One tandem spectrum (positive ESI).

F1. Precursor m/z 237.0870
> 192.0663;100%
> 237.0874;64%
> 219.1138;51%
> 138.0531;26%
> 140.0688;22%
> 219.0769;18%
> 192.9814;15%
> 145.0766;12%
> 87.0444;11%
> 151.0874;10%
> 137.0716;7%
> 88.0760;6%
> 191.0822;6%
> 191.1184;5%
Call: Ion formula probably C11H13N2O4+. A better scan would help confirm this. Estimated probability 0.78. CE 30.
Peaks:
- m/z 237.0874 C11H13N2O4+ (precursor)
- m/z 219.0769 C11H11N2O3+
- m/z 192.0663 C10H10NO3+
- m/z 191.0822 C10H11N2O2+
- m/z 151.0874 C8H11N2O+
- m/z 145.0766 C9H9N2+
- m/z 137.0716 C7H9N2O+
- m/z 87.0444 C4H7O2+

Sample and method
Mass spectrometer: Thermo Orbitrap Exploris 480
Study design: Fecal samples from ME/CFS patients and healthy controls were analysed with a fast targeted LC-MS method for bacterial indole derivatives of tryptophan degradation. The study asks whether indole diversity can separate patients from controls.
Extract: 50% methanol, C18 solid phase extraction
Material: feces
Clinical group: ME/CFS patient
Run details: sample source: Fecal sample; condition: MECFS
Project: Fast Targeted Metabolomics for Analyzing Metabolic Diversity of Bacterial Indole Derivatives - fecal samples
